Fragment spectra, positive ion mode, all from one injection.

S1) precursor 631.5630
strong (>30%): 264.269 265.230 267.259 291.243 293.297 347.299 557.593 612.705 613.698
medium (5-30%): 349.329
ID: Ion formula C41H75O4+; adduct and structure open. A better scan would help confirm this. Some main peaks are unassigned, so the spectrum may be mixed. Retention 60.2 min.

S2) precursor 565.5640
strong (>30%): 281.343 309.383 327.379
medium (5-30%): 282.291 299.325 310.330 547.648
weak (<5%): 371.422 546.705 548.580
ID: Ion formula C36H73N2O2+; adduct and structure open. A better scan would help confirm this. Some main peaks are unassigned, so the spectrum may be mixed. Retention 61.2 min.

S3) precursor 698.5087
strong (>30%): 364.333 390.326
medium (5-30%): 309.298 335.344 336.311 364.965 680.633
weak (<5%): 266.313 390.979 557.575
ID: Ion formula C39H73NO7P+; adduct and structure open. Likely class: Glycerophospholipids. A better scan would help confirm this. Retention 55.4 min.

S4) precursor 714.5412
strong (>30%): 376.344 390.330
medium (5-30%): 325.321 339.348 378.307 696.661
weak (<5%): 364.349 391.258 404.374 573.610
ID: Ion formula C40H77NO7P+; adduct and structure open. A better scan would help confirm this. Retention 57.6 min.

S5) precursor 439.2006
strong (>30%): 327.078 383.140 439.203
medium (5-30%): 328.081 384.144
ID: C26H32O4P+; most likely C26H31O4P as [M+H]+. No structure assigned. Retention 59.9 min.
Fragment ions: 327.078 C18H16O4P+ loss of C8H16; 383.140 C22H24O4P+ loss of C4H8; 439.203 precursor
Possible structures for C26H31O4P [M+H]+ (probability): 30% bis(4-tert-butylphenyl) phenyl phosphate, CC(C)(C)c1ccc(OP(=O)(Oc2ccccc2)Oc2ccc(C(C)(C)C)cc2)cc1; 12% bis(2-tert-butylphenyl) phenyl phosphate, CC(C)(C)c1ccccc1OP(=O)(Oc1ccccc1)Oc1ccccc1C(C)(C)C; 3% (2,4-ditert-butylphenyl) diphenyl phosphate, CC(C)(C)c1ccc(OP(=O)(Oc2ccccc2)Oc2ccccc2)c(C(C)(C)C)c1; 55% not listed

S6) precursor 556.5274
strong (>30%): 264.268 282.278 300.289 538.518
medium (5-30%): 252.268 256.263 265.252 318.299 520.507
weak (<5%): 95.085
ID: A weak lead: Cer 34:0;O3, C34H69NO4, [M+H]+. Retention 55.2 min.
Fragment ions: 252.268 C17H34N+; 256.263 C16H34NO+; 264.268 C18H34N+; 265.252 C18H33O+; 282.278 C18H36NO+; 300.289 C18H38NO2+; 318.299 C18H40NO3+; 520.507 C34H66NO2+ loss of 2 H2O; 538.518 C34H68NO3+ loss of H2O

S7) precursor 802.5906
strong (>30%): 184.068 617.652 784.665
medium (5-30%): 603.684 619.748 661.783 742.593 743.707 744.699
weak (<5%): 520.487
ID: Tentative composition C44H85NO9P+. Retention 56.9 min.

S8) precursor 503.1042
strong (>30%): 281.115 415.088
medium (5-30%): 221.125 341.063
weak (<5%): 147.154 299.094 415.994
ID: Likely siloxane background ion. A better scan would help confirm this. Retention 56.3 min.

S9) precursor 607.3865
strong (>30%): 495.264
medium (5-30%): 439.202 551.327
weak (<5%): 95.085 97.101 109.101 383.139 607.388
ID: C38H56O4P+; most likely C38H55O4P as [M+H]+. No structure assigned. Likely class: Organic phosphoric acids and derivatives. Retention 56.3 min.
Fragment ions: 439.202 C26H32O4P+ loss of C12H24; 495.264 C30H40O4P+ loss of C8H16; 551.327 C34H48O4P+ loss of C4H8; 607.388 precursor
Possible structures for C38H55O4P [M+H]+ (probability): 16% CC(C)(C)c1ccc(OP(=O)(Oc2ccc(C(C)(C)C)cc2C(C)(C)C)Oc2ccc(C(C)(C)C)cc2C(C)(C)C)cc1 (in silico); 4% (2-tert-butylphenyl) bis(2,4-ditert-butylphenyl) phosphate, CC(C)(C)c1ccc(OP(=O)(Oc2ccccc2C(C)(C)C)Oc2ccc(C(C)(C)C)cc2C(C)(C)C)c(C(C)(C)C)c1; 80% not listed

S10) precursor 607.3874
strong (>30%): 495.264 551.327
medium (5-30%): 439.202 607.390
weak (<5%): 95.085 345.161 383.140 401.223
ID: C38H56O4P+; most likely C38H55O4P as [M+H]+. No structure assigned. Retention 61.1 min.
Fragment ions: 345.161 C20H26O3P+; 439.202 C26H32O4P+ loss of C12H24; 495.264 C30H40O4P+ loss of C8H16; 551.327 C34H48O4P+ loss of C4H8; 607.390 precursor
Possible structures for C38H55O4P [M+H]+ (probability): 16% CC(C)(C)c1ccc(OP(=O)(Oc2ccc(C(C)(C)C)cc2C(C)(C)C)Oc2ccc(C(C)(C)C)cc2C(C)(C)C)cc1 (in silico); 4% (2-tert-butylphenyl) bis(2,4-ditert-butylphenyl) phosphate, CC(C)(C)c1ccc(OP(=O)(Oc2ccccc2C(C)(C)C)Oc2ccc(C(C)(C)C)cc2C(C)(C)C)c(C(C)(C)C)c1; 80% not listed

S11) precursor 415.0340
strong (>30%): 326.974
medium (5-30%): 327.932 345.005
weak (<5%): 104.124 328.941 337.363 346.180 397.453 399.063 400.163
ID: Likely inorganic or metal-containing ion. A better scan would help confirm this. Retention 56.4 min.

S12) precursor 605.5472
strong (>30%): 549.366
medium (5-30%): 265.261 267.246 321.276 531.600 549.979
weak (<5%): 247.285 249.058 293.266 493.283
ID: Ion formula C39H73O4+; adduct and structure open. A better scan would help confirm this. Some main peaks are unassigned, so the spectrum may be mixed. Retention 54.1 min.

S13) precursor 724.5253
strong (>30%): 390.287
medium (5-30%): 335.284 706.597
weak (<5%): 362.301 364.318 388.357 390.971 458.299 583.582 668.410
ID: A weak lead: PE 36:3, C41H76NO8P, [M+H-H2O]+. Retention 55.7 min.

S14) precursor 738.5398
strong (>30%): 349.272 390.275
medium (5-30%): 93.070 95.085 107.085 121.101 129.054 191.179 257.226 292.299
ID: C42H77NO7P+; most likely C42H76NO7P as [M+H]+. No structure assigned. Likely class: Glycerophospholipids. Retention 57.2 min.
Fragment ions: 93.070 C7H9+; 95.085 C7H11+; 107.085 C8H11+; 121.101 C9H13+; 129.054 C6H9O3+; 191.179 C14H23+; 257.226 C19H29+; 292.299 C20H38N+; 349.272 C22H37O3+; 390.275 C20H41NO4P+

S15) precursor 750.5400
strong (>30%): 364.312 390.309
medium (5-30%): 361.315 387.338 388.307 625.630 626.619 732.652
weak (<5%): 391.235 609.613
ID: Ion formula C43H77NO7P+; adduct and structure open. A better scan would help confirm this. Some main peaks are unassigned, so the spectrum may be mixed. Retention 56.5 min.

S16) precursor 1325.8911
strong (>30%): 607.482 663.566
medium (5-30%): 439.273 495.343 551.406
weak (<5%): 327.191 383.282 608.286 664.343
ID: Tentative composition C84H127O8P2+. This ion alone may not settle the call. Some main peaks are unassigned, so the spectrum may be mixed. Retention 59.8 min.

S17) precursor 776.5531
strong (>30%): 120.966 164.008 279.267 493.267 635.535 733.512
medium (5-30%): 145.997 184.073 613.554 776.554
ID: Tentative composition C43H80NNaO7P+. Retention 60.3 min.
Fragment ions: 145.997 C2H6NNaO3P+; 164.008 C2H8NNaO4P+; 279.267 C19H35O+; 493.267 C25H43NaO6P+; 635.535 C41H72NaO3+ loss of C2H8NO4P; 733.512 C41H75NaO7P+ loss of C2H5N; 776.554 precursor

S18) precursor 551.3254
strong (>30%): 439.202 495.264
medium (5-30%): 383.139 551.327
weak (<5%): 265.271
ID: C34H48O4P+; most likely C34H47O4P as [M+H]+. No structure assigned. Retention 59.8 min.
Fragment ions: 383.139 C22H24O4P+ loss of C12H24; 439.202 C26H32O4P+ loss of C8H16; 495.264 C30H40O4P+ loss of C4H8; 551.327 precursor
Possible structures for C34H47O4P [M+H]+ (probability): 28% bis(2,4-ditert-butylphenyl) phenyl phosphate, CC(C)(C)c1ccc(OP(=O)(Oc2ccccc2)Oc2ccc(C(C)(C)C)cc2C(C)(C)C)c(C(C)(C)C)c1; 3% CC(C)(C)c1ccc(OP(=O)(Oc2ccc(C(C)(C)C)cc2)Oc2ccc(C(C)(C)C)cc2C(C)(C)C)cc1 (in silico); 69% not listed

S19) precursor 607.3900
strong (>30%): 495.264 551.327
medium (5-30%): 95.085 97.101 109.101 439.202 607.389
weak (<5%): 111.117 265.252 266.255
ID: C38H56O4P+; most likely C38H55O4P as [M+H]+. No structure assigned. Retention 59.7 min.
Fragment ions: 95.085 C7H11+; 97.101 C7H13+; 109.101 C8H13+; 265.252 C18H33O+; 439.202 C26H32O4P+ loss of C12H24; 495.264 C30H40O4P+ loss of C8H16; 551.327 C34H48O4P+ loss of C4H8; 607.389 precursor
Possible structures for C38H55O4P [M+H]+ (probability): 15% CC(C)(C)c1ccc(OP(=O)(Oc2ccc(C(C)(C)C)cc2C(C)(C)C)Oc2ccc(C(C)(C)C)cc2C(C)(C)C)cc1 (in silico); 6% (2-tert-butylphenyl) bis(2,4-ditert-butylphenyl) phosphate, CC(C)(C)c1ccc(OP(=O)(Oc2ccccc2C(C)(C)C)Oc2ccc(C(C)(C)C)cc2C(C)(C)C)c(C(C)(C)C)c1; 79% not listed

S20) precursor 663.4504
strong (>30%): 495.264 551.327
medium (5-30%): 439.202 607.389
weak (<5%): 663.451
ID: Likely Tris(2,4-di-tert-butylphenyl)phosphate, CC(C)(C)c1ccc(OP(=O)(Oc2ccc(C(C)(C)C)cc2C(C)(C)C)Oc2ccc(C(C)(C)C)cc2C(C)(C)C)c(C(C)(C)C)c1 (C42H63O4P, [M+H]+). Likely class: Organic phosphoric acids and derivatives. Retention 60.7 min.
Fragment ions: 439.202 C26H32O4P+; 495.264 C30H40O4P+ loss of C12H24; 551.327 C34H48O4P+ loss of C8H16; 607.389 C38H56O4P+ loss of C4H8; 663.451 precursor
Possible structures for C42H63O4P [M+H]+ (probability): 80% Tris(2,4-di-tert-butylphenyl)phosphate, CC(C)(C)c1ccc(OP(=O)(Oc2ccc(C(C)(C)C)cc2C(C)(C)C)Oc2ccc(C(C)(C)C)cc2C(C)(C)C)c(C(C)(C)C)c1; 4% tris(3,5-ditert-butylphenyl) phosphate, CC(C)(C)c1cc(OP(=O)(Oc2cc(C(C)(C)C)cc(C(C)(C)C)c2)Oc2cc(C(C)(C)C)cc(C(C)(C)C)c2)cc(C(C)(C)C)c1; 16% not listed

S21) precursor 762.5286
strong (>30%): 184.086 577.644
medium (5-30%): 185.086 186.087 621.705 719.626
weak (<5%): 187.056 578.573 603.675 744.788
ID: Ion formula C40H77NO10P+; adduct and structure open. A better scan would help confirm this. Some main peaks are unassigned, so the spectrum may be mixed. Retention 53.8 min.

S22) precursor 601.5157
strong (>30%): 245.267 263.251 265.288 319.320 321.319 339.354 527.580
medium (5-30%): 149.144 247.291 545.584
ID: Tentative composition C39H69O4+. Retention 55.3 min.

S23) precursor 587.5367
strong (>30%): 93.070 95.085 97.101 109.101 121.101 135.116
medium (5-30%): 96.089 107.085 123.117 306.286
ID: Tentative composition C39H71O3+. Retention 58.7 min.
Fragment ions: 93.070 C7H9+; 95.085 C7H11+; 97.101 C7H13+; 107.085 C8H11+; 109.101 C8H13+; 121.101 C9H13+; 123.117 C9H15+; 135.116 C10H15+

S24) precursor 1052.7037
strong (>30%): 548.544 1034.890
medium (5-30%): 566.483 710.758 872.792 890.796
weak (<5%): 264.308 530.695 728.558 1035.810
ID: Tentative composition C54H102NO18+. Some main peaks are unassigned, so the spectrum may be mixed. Retention 54.5 min.

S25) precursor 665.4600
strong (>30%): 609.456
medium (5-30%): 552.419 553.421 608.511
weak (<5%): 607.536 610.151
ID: Tentative composition C42H64O4P+. The selected precursor is its M+2 isotope peak. Retention 59.6 min.

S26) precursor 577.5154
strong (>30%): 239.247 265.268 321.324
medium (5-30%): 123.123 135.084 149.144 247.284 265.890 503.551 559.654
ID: Ion formula C37H69O4+; adduct and structure open. A better scan would help confirm this. Retention 56.7 min.

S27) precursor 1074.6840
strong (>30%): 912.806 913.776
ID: Tentative composition C54H101NNaO18+. A better scan would help confirm this. Retention 54.6 min.

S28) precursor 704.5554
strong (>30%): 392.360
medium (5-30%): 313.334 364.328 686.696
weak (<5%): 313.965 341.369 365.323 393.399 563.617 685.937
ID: Tentative composition C39H79NO7P+. A better scan would help confirm this. Retention 60.9 min.

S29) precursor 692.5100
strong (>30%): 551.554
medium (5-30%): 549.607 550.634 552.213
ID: Likely inorganic or metal-containing ion. Retention 53.9 min.

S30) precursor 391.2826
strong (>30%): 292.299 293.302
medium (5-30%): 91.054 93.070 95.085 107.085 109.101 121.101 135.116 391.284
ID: Tentative composition C24H39O4+. Some main peaks are unassigned, so the spectrum may be mixed. Retention 60.5 min.

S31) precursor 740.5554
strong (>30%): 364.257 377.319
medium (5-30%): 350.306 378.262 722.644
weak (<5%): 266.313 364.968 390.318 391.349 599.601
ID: Ion formula C42H79NO7P+; adduct and structure open. A better scan would help confirm this. Some main peaks are unassigned, so the spectrum may be mixed. Retention 58.7 min.

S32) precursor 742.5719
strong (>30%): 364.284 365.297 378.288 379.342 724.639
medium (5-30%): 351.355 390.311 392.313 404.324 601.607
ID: Tentative composition C42H81NO7P+. Likely class: Glycerophospholipids. Retention 60.7 min.
Fragment ions: 364.284 C22H38NO3+; 390.311 C21H45NO3P+; 392.313 C24H42NO3+

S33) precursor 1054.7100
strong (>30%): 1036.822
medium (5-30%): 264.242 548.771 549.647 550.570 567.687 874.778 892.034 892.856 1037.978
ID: Tentative composition C54H102NO18+. The selected precursor is its M+2 isotope peak. Retention 54.5 min.

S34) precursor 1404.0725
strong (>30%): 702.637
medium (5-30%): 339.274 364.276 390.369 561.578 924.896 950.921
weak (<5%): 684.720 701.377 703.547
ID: Ion formula C78H153N2O14P2+; adduct and structure open. This ion alone may not settle the call. Some main peaks are unassigned, so the spectrum may be mixed. Retention 58.4 min.

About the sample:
Source: Homo sapiens
Acquired on: LTQ Orbitrap Velos
Preparation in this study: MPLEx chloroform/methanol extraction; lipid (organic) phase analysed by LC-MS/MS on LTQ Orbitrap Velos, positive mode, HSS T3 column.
Method: lipidomics, positive mode, LTQ Orbitrap Velos, HSS T3 column
Time: 12 h
Treatment: mock infection
Extract: MPLEx chloroform/methanol, organic phase
Material: primary human airway epithelial cells
Data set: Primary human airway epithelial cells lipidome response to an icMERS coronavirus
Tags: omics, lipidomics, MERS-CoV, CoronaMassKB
